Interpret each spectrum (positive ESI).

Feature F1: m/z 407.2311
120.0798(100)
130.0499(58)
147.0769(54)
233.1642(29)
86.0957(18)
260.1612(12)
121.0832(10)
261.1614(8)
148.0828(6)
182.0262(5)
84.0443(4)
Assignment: Main product ions: 130.0499 C5H8NO3+, 120.0798 C8H10N+. [M+H]+ of C20H30N4O5; a weak lead is Phe-Leu-Gln, CC(C)CC(NC(=O)C(N)Cc1ccccc1)C(=O)NC(CCC(N)=O)C(=O)O or something close to it. Likely class: Polypeptides. tR 2.5 min.
Chance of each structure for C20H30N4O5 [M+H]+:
Phe-Leu-Gln, CC(C)CC(NC(=O)C(N)Cc1ccccc1)C(=O)NC(CCC(N)=O)C(=O)O: 41%
Phe-Ile-Gln, CCC(C)C(NC(=O)C(N)Cc1ccccc1)C(=O)NC(CCC(N)=O)C(=O)O: 8%
other: 51%

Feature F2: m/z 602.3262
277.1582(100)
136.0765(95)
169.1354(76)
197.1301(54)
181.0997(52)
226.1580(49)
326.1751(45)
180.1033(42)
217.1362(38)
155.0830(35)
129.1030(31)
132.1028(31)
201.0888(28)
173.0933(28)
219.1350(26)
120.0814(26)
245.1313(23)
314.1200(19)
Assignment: Likely formula C30H43N5O8 ([M+H]+, ion C30H44N5O8+). This scan alone may not settle the call. tR 3.7 min.
Chance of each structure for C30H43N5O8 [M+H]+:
COC(=O)C(Cc1ccccc1)NC(=O)C1CCCN1C(=O)C(CCC(=O)O)NC(=O)C(NC(=O)C1CCCN1)C(C)C (in silico): 16%
other: 84%

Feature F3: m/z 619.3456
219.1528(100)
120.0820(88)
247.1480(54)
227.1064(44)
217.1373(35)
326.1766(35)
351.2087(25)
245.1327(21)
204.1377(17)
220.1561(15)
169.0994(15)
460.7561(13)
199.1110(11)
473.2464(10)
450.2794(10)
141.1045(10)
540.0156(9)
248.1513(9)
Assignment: Ion formula probably C30H47N6O8+. The call may need more than this one scan. tR 4.1 min.

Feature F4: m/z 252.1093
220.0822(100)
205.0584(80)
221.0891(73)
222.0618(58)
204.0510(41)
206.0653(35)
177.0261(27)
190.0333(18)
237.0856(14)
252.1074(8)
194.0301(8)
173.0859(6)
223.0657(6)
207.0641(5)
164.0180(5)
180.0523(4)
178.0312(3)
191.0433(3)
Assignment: Neutral losses: CH4O to 220.0822, C2H6O to 206.0653. Main product ions: 206.0653 C11H12NOS+, 190.0333 C10H8NOS+, 164.0180 C8H6NOS+. Ion formula probably C13H18NO2S+. Some main peaks are unassigned, so the spectrum may be mixed. tR 5.0 min.

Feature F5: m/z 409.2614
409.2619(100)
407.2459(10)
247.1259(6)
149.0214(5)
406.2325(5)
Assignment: Ion formula probably C23H37O6+. This scan alone may not settle the call. tR 5.5 min.

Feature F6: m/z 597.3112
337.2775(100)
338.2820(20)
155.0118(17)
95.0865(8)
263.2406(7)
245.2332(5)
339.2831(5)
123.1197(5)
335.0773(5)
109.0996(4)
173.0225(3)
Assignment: Tentatively the lipid LPI 18:2 (C27H49O12P, [M+H]+). This scan alone may not settle the call. tR 6.1 min.

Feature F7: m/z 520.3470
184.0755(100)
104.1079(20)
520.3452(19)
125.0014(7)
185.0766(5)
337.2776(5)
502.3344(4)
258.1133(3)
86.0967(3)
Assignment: Main product ions: 502.3344 C26H49NO6P+, 125.0014 C2H6O4P+, 104.1079 C5H14NO+. Likely formula C26H50NO7P ([M+H]+, ion C26H51NO7P+). Likely class: Glycerophospholipids. tR 6.3 min.

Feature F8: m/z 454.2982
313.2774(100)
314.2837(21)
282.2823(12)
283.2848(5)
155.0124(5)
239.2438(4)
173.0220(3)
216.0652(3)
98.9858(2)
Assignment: Neutral losses: C2H8NO4P to 313.2774. Fragment formulas: 313.2774 C19H37O3+, 282.2823 C18H36NO+. Probably LPE 16:0, C21H44NO7P, as [M+H]+. tR 6.4 min.

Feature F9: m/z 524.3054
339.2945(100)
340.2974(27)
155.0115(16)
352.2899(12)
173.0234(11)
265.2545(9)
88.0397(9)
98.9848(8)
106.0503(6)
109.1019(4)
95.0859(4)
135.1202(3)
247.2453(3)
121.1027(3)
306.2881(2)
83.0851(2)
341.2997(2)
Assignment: Peaks explained: 265.2545 C18H33O+, 88.0397 C3H6NO2+. Ion formula C24H47NO9P+; adduct and structure open. tR 6.5 min.

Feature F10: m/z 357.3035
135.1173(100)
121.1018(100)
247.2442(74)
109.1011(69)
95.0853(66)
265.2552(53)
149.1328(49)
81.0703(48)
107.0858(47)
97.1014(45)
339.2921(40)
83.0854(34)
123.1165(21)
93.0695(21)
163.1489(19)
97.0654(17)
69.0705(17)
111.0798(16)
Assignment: Neutral losses: H2O to 339.2921. Ion formula probably C21H41O4+. Another ion of the same compound would help confirm this. tR 8.0 min.

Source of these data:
Species: Mus musculus
Mass spectrometer: impact
Method: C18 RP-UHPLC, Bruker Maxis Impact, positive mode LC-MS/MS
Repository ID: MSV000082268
